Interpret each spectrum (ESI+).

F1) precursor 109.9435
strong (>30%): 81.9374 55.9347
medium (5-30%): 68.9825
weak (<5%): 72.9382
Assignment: Likely inorganic or metal-containing ion.

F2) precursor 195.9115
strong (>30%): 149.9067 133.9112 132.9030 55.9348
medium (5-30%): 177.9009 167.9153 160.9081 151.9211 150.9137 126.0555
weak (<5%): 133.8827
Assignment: Likely inorganic or metal-containing ion.

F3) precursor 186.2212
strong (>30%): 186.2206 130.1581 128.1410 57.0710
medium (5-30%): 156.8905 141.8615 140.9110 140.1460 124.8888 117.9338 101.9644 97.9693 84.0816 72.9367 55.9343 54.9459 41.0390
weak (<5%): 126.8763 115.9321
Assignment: Composition C12H28N+; not identified further.

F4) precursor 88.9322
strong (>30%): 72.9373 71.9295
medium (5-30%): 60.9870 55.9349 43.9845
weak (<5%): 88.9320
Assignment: Likely inorganic or metal-containing ion.

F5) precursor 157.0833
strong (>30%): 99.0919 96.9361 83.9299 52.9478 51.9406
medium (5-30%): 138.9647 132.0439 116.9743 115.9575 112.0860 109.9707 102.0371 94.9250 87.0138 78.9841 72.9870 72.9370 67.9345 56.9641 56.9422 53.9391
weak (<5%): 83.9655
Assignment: Low-mass fragments fit 112.0860 C5H10N3+, 99.0919 C5H11N2+.

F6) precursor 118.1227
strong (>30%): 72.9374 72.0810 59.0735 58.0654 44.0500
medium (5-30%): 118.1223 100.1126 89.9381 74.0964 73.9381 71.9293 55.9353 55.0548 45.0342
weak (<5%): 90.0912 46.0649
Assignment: Composition C6H16NO+; not identified further. Class: Organonitrogen compounds.
Assigned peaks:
  44.0500 C2H6N+ loss of C4H10O
  45.0342 C2H5O+ loss of C4H11N
  46.0649 C2H8N+ loss of C4H8O
  55.0548 C4H7+ loss of C2H9NO
  58.0654 C3H8N+ loss of C3H8O
  72.0810 C4H10N+ loss of C2H6O
  74.0964 C4H12N+ loss of C2H4O
  90.0912 C4H12NO+ loss of C2H4
  100.1126 C6H14N+ loss of H2O
  118.1223 C6H16NO+ (precursor)

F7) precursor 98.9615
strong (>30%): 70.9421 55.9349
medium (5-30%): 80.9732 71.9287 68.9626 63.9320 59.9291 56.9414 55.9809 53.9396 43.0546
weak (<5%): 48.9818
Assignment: Likely inorganic or metal-containing ion.

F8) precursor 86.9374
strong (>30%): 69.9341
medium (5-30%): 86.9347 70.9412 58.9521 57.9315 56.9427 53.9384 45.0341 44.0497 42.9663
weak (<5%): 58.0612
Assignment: Unknown.

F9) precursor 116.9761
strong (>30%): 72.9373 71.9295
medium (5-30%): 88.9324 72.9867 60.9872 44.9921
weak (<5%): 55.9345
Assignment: Likely inorganic or metal-containing ion.

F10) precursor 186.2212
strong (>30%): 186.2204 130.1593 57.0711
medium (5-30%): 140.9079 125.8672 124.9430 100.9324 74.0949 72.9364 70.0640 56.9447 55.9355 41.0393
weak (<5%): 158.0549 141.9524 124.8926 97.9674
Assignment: Composition C12H28N+; not identified further.

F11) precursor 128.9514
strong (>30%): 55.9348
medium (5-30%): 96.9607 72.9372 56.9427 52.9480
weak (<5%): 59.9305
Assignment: Likely inorganic or metal-containing ion.

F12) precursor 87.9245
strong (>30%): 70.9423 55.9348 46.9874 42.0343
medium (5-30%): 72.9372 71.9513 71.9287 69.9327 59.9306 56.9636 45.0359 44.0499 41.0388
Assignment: Likely inorganic or metal-containing ion.

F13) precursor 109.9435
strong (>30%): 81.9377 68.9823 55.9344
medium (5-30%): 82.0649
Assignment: Likely inorganic or metal-containing ion.

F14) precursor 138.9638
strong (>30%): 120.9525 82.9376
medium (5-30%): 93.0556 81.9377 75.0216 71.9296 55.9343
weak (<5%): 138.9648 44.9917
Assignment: Likely inorganic or metal-containing ion.

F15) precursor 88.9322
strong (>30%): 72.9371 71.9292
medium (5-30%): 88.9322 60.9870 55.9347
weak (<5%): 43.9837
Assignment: Likely inorganic or metal-containing ion.

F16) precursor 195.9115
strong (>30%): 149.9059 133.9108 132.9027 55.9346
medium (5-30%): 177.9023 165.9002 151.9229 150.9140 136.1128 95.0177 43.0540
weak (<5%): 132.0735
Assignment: Likely inorganic or metal-containing ion.

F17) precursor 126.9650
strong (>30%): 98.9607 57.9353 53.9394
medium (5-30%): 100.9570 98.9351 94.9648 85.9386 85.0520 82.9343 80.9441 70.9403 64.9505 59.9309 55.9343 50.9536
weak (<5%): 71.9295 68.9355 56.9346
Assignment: Likely inorganic or metal-containing ion.

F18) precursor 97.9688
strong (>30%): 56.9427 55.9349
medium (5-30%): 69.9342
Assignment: Likely inorganic or metal-containing ion.

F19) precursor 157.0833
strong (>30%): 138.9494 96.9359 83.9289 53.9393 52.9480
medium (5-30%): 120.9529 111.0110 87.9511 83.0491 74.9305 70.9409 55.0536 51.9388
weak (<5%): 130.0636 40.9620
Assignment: Likely inorganic or metal-containing ion.

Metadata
Sample origin: Homo sapiens
Mass spectrometer: 6545 Q-TOF LC/MS
Dataset: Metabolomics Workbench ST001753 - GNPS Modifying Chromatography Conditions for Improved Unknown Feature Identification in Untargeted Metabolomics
